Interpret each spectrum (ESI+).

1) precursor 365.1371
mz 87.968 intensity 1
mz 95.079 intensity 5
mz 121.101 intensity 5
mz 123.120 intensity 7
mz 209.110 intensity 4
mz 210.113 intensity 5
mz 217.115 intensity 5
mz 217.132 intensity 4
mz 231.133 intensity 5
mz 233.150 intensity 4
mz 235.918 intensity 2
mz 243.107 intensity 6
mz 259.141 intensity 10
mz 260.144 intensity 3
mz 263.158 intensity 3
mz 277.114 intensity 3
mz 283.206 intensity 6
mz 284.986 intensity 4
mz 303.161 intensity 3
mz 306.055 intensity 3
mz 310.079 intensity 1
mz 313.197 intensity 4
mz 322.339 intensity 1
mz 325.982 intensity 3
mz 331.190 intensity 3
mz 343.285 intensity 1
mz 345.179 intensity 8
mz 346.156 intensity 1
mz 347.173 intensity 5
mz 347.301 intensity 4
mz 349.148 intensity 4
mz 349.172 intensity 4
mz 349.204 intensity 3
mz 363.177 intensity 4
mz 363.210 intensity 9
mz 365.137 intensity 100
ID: Tentative composition C20H22NaO5+. This ion alone may not settle the call. Retention time: 235 s.

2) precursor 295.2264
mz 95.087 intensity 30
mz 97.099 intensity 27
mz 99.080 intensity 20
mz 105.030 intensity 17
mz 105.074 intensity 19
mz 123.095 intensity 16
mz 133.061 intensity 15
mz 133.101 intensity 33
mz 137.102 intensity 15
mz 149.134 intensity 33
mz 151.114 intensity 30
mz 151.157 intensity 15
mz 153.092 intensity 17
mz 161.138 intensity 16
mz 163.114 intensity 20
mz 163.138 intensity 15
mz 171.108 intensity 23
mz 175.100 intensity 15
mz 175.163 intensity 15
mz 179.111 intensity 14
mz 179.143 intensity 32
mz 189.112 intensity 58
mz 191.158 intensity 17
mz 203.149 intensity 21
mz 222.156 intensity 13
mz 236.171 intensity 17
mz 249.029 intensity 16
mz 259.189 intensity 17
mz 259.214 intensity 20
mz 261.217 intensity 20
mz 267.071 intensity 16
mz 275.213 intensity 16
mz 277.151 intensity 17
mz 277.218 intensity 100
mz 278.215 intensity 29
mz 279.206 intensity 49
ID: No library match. No confident formula. Precursor loses H2O to 277.218. Small ions: 95.087 C7H11+. Retention time: 301 s.

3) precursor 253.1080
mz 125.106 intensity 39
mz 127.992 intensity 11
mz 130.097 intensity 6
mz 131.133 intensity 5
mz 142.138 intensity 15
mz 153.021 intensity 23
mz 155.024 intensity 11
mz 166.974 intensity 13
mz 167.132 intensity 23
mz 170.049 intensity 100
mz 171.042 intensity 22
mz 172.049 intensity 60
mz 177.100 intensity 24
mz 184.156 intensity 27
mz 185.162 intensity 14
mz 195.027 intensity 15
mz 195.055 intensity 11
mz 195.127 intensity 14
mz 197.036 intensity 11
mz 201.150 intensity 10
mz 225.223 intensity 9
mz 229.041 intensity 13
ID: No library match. Formula candidates: C14H13N4O+ (score 0.13, explains 44%). Retention time: 236 s.

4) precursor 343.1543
mz 95.079 intensity 4
mz 105.032 intensity 11
mz 111.082 intensity 4 C7H11O+
mz 121.096 intensity 3
mz 131.090 intensity 3
mz 137.065 intensity 4
mz 137.139 intensity 6
mz 149.062 intensity 25
mz 149.095 intensity 4
mz 159.036 intensity 4
mz 163.025 intensity 4
mz 163.076 intensity 100 C10H11O2+ (piece *CC(C)OC(=O)c1ccccc1)
mz 163.122 intensity 3
mz 164.072 intensity 12
mz 165.026 intensity 4
mz 166.047 intensity 5
mz 175.068 intensity 4
mz 181.040 intensity 5
mz 193.080 intensity 6
mz 209.064 intensity 14
mz 211.078 intensity 4 C14H11O2+ loss of C6H12O3
mz 211.098 intensity 6 C11H15O4+ loss of C9H8O
mz 217.068 intensity 3
mz 217.116 intensity 4
mz 240.217 intensity 4
mz 241.086 intensity 4
mz 241.113 intensity 5
mz 245.146 intensity 6
mz 261.166 intensity 5
mz 289.218 intensity 4
mz 308.187 intensity 4
mz 309.213 intensity 3
mz 325.193 intensity 7
mz 327.070 intensity 4
mz 327.210 intensity 3
mz 331.160 intensity 4
ID: [M+H]+ of C20H22O5, probably Di(propylene glycol) dibenzoate, CC(COCC(C)OC(=O)c1ccccc1)OC(=O)c1ccccc1. Retention time: 283 s.
Possible structures for C20H22O5 [M+H]+ (probability): Di(propylene glycol) dibenzoate, CC(COCC(C)OC(=O)c1ccccc1)OC(=O)c1ccccc1 (0.83) | none of these (0.17)

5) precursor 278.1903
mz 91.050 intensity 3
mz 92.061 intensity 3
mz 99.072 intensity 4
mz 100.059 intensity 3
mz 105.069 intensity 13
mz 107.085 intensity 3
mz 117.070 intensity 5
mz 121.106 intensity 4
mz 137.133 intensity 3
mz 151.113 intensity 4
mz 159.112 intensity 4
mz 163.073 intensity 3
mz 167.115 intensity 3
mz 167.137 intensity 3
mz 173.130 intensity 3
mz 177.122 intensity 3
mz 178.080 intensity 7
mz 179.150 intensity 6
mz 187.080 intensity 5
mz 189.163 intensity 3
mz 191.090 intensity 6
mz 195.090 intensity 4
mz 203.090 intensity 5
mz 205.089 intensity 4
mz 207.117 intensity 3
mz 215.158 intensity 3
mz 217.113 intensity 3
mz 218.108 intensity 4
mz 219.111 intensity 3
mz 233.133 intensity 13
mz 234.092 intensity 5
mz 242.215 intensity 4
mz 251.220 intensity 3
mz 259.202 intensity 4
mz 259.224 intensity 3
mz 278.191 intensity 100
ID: Tentative composition C20H24N+. Retention time: 249 s.

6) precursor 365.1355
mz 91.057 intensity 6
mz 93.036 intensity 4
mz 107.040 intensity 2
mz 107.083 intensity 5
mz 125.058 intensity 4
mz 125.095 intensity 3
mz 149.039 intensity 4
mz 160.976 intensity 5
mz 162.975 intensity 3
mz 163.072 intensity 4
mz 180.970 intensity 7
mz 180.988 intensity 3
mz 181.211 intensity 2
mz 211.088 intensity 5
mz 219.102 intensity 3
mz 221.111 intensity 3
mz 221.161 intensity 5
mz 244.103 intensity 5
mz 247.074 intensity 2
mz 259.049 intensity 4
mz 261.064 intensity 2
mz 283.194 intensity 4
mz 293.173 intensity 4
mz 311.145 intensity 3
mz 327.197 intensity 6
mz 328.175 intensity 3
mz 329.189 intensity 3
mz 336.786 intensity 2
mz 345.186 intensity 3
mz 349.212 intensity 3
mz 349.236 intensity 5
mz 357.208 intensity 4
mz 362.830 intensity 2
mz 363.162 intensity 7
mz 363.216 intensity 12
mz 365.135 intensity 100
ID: Composition C20H22NaO5+; not identified further. This ion alone may not settle the call. Retention time: 270 s.

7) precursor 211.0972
mz 97.068 intensity 6
mz 101.062 intensity 6
mz 105.006 intensity 7
mz 105.035 intensity 45 C7H5O+ benzoyl
mz 106.041 intensity 7
mz 129.074 intensity 9
mz 135.175 intensity 2
mz 139.060 intensity 9
mz 149.027 intensity 9
mz 149.059 intensity 100 C9H9O2+ (piece *CCOC(=O)c1ccccc1)
mz 150.057 intensity 8
mz 165.134 intensity 6
mz 174.021 intensity 2
mz 175.143 intensity 6
mz 193.084 intensity 8 C11H13O3+ loss of H2O
mz 193.122 intensity 7
mz 193.845 intensity 2
mz 195.071 intensity 5
mz 195.103 intensity 6
mz 211.094 intensity 10
ID: [M+H]+ of C11H14O4, probably 2-(2-Hydroxyethoxy)ethyl benzoate, O=C(OCCOCCO)c1ccccc1. Class: Benzene and substituted derivatives. This scan alone may not settle the call. Retention time: 269 s.
Possible structures for C11H14O4 [M+H]+ (probability): 2-(2-Hydroxyethoxy)ethyl benzoate, O=C(OCCOCCO)c1ccccc1 (0.77) | none of these (0.23)

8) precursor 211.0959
mz 105.036 intensity 13
mz 109.105 intensity 6
mz 123.047 intensity 6
mz 133.099 intensity 3
mz 148.157 intensity 5
mz 149.017 intensity 5
mz 149.060 intensity 100 C9H9O2+ (piece *CCOC(=O)c1ccccc1)
mz 150.065 intensity 6
mz 171.054 intensity 4
mz 175.102 intensity 3
mz 175.147 intensity 4
mz 191.041 intensity 5
mz 192.138 intensity 2
mz 193.176 intensity 4
mz 203.876 intensity 6
ID: [M+H]+ of C11H14O4, probably 2-(2-Hydroxyethoxy)ethyl benzoate, O=C(OCCOCCO)c1ccccc1. Class: Benzene and substituted derivatives. This scan alone may not settle the call. Retention time: 232 s.
Possible structures for C11H14O4 [M+H]+ (probability): 2-(2-Hydroxyethoxy)ethyl benzoate, O=C(OCCOCCO)c1ccccc1 (0.76) | none of these (0.24)

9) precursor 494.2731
mz 99.040 intensity 10
mz 101.087 intensity 12
mz 149.046 intensity 11
mz 163.077 intensity 75 C10H11O2+
mz 164.080 intensity 16
mz 175.121 intensity 20
mz 193.159 intensity 12 C13H21O+
mz 201.156 intensity 11
mz 211.098 intensity 12 C11H15O4+
mz 217.156 intensity 10
mz 237.025 intensity 11
mz 239.025 intensity 16
mz 239.063 intensity 23
mz 239.128 intensity 100 C13H19O4+
mz 240.014 intensity 10 C9H6NO7+
mz 240.122 intensity 14 C12H18NO4+
mz 241.142 intensity 13 C13H21O4+
mz 243.172 intensity 11 C17H23O+
mz 259.066 intensity 15
mz 259.089 intensity 16
mz 259.201 intensity 12
mz 261.108 intensity 43
mz 295.147 intensity 14
mz 297.183 intensity 11 C20H25O2+ loss of C6H15NO6
mz 315.159 intensity 16 C19H23O4+ loss of C7H17NO4
mz 318.254 intensity 10
mz 341.174 intensity 10
mz 341.232 intensity 20 C19H33O5+ loss of C7H7NO3
mz 356.212 intensity 18
mz 366.024 intensity 10
mz 431.138 intensity 10
mz 439.211 intensity 11
mz 455.198 intensity 11
mz 455.251 intensity 10
mz 457.240 intensity 20
mz 492.253 intensity 21
ID: Ion C26H40NO8+, likely [2M+NH4]+ of C13H18O4; structure open. Class: Benzene and substituted derivatives. This ion alone may not settle the call. Retention time: 250 s.

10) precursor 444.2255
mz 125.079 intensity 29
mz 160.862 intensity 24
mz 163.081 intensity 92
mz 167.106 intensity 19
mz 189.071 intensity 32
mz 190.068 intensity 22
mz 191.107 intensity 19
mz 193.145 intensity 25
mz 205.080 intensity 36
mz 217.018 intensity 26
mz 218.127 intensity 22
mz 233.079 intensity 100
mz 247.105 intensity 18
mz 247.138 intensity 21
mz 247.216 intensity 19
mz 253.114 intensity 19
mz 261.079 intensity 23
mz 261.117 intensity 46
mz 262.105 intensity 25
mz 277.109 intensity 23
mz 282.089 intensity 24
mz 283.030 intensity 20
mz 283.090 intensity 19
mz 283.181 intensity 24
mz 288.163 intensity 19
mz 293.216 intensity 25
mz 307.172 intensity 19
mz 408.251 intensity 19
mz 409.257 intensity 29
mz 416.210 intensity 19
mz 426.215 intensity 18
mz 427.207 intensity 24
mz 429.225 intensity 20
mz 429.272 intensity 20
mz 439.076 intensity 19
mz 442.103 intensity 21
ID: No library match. No confident formula. Precursor loses H2O to 426.215, HCl to 408.251. Retention time: 273 s.

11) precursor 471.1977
mz 140.052 intensity 5
mz 163.067 intensity 4
mz 163.117 intensity 5
mz 209.112 intensity 4
mz 233.026 intensity 6
mz 233.067 intensity 32 C9H13O7+
mz 234.083 intensity 5
mz 259.055 intensity 6
mz 259.100 intensity 5
mz 261.108 intensity 100 C13H18NaO4+
mz 261.963 intensity 3
mz 262.112 intensity 27
mz 263.071 intensity 4
mz 263.107 intensity 5
mz 274.164 intensity 4
mz 277.086 intensity 3
mz 277.193 intensity 3
mz 279.172 intensity 5
mz 292.206 intensity 5
mz 301.096 intensity 4
mz 303.177 intensity 4
mz 327.184 intensity 4
mz 355.224 intensity 7
mz 366.157 intensity 5
mz 369.220 intensity 4
mz 378.135 intensity 3
mz 417.156 intensity 3
mz 417.287 intensity 6
mz 425.158 intensity 5 C22H26NaO7+ loss of C2H6O
mz 425.243 intensity 5
mz 443.372 intensity 5
mz 450.274 intensity 4
mz 453.318 intensity 5
mz 468.143 intensity 3
mz 469.197 intensity 4
mz 469.229 intensity 3
ID: Tentative composition C24H32NaO8+. Retention time: 263 s.

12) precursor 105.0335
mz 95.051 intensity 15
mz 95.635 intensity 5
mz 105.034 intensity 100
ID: Composition C7H5O+; not identified further. Possibly formed in the source. Retention time: 302 s.

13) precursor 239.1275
mz 83.081 intensity 4
mz 95.088 intensity 4
mz 105.034 intensity 36 C7H5O+ loss of C6H14O3
mz 109.093 intensity 6
mz 117.064 intensity 2
mz 117.091 intensity 18 C6H13O2+ loss of C7H6O2
mz 135.099 intensity 3
mz 149.022 intensity 3
mz 163.022 intensity 4
mz 163.075 intensity 100 C10H11O2+ loss of C3H8O2
mz 164.079 intensity 24
mz 216.034 intensity 3
mz 223.133 intensity 3
mz 223.223 intensity 2
ID: Ion C13H19O4+, likely [M+H]+ of C13H18O4; structure open. Class: Benzene and substituted derivatives. This scan alone may not settle the call. Retention time: 277 s.
Possible structures for C13H18O4 [M+H]+ (probability): 1-(2-hydroxypropoxy)propan-2-yl benzoate, CC(O)COCC(C)OC(=O)c1ccccc1 (0.17) | 1-(1-hydroxypropan-2-yloxy)propan-2-yl benzoate, CC(CO)OCC(C)OC(=O)c1ccccc1 (0.08) | 2-(2-hydroxypropoxy)propyl benzoate, CC(O)COC(C)COC(=O)c1ccccc1 (0.08) | 3-(3-hydroxypropoxy)propyl benzoate, O=C(OCCCOCCCO)c1ccccc1 (0.05) | 2-(1-hydroxypropan-2-yloxy)propyl benzoate, CC(CO)OC(C)COC(=O)c1ccccc1 (0.04) | none of these (0.58)

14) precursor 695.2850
mz 123.070 intensity 5
mz 131.077 intensity 4
mz 134.109 intensity 5
mz 159.063 intensity 5 C5H12NaO4+
mz 171.113 intensity 6
mz 187.107 intensity 6
mz 199.130 intensity 5 C9H20NaO3+
mz 209.119 intensity 5 C12H17O3+
mz 215.129 intensity 4 C11H19O4+
mz 215.154 intensity 4
mz 253.160 intensity 19 C18H21O+
mz 254.158 intensity 8
mz 259.082 intensity 5 C11H15O7+
mz 266.125 intensity 5
mz 313.190 intensity 4
mz 315.166 intensity 5 C12H27O9+
mz 317.130 intensity 6
mz 335.169 intensity 8
mz 351.220 intensity 7 C20H31O5+
mz 365.141 intensity 7
mz 379.250 intensity 5 C22H35O5+
mz 381.140 intensity 4
mz 381.250 intensity 5 C18H37O8+
mz 455.173 intensity 5
mz 455.195 intensity 5 C22H31O10+
mz 483.317 intensity 5
mz 515.132 intensity 5 C20H28NaO14+ loss of C12H20O
mz 515.222 intensity 16 C26H36NaO9+ loss of C6H12O6
mz 515.323 intensity 5
mz 575.243 intensity 8
mz 576.274 intensity 5
mz 635.272 intensity 29
mz 636.267 intensity 12
mz 637.275 intensity 6
mz 693.457 intensity 4
mz 695.286 intensity 100 C32H48NaO15+ precursor
ID: Tentative composition C32H48NaO15+. This spectrum alone may not be enough to confirm it. Retention time: 295 s.

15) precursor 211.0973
mz 78.982 intensity 3
mz 105.036 intensity 50
mz 131.094 intensity 5
mz 142.987 intensity 6
mz 149.060 intensity 100 C9H9O2+ (piece *CCOC(=O)c1ccccc1)
mz 149.090 intensity 5
mz 150.067 intensity 15
mz 164.145 intensity 6
mz 165.165 intensity 7
mz 180.778 intensity 2
mz 195.120 intensity 8
ID: [M+H]+ of C11H14O4, probably 2-(2-Hydroxyethoxy)ethyl benzoate, O=C(OCCOCCO)c1ccccc1. Class: Benzene and substituted derivatives. This scan alone may not settle the call. Retention time: 300 s.
Possible structures for C11H14O4 [M+H]+ (probability): 2-(2-Hydroxyethoxy)ethyl benzoate, O=C(OCCOCCO)c1ccccc1 (0.77) | none of these (0.23)

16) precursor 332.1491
mz 82.077 intensity 2
mz 97.098 intensity 3
mz 99.080 intensity 2
mz 106.035 intensity 2
mz 127.097 intensity 2
mz 149.019 intensity 13
mz 149.060 intensity 100 C9H9O2+ loss of C9H13NO3
mz 150.060 intensity 11
mz 151.065 intensity 2
mz 165.057 intensity 5
mz 169.123 intensity 2
mz 171.107 intensity 2
mz 189.115 intensity 4
mz 256.115 intensity 2
mz 277.202 intensity 4
mz 277.222 intensity 5
mz 279.199 intensity 3
mz 279.246 intensity 5
mz 295.233 intensity 5
mz 297.189 intensity 3
mz 313.189 intensity 3
mz 313.240 intensity 2
mz 315.123 intensity 6 C18H19O5+ loss of NH3
ID: Ion C18H22NO5+, likely [M+NH4]+ of C18H18O5; structure open. Retention time: 285 s.
Possible structures for C18H18O5 [M+NH4]+ (probability): Diethylene glycol dibenzoate, O=C(OCCOCCOC(=O)c1ccccc1)c1ccccc1 (0.37) | none of these (0.63)

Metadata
Species: Homo sapiens
Instrument: maXis
This injection: treatment: decomposition of donor body outdoors; method: reverse phase C18, positive ESI, maXis II; extract: 80% methanol; clinical group: deceased; material: skin swab
Project: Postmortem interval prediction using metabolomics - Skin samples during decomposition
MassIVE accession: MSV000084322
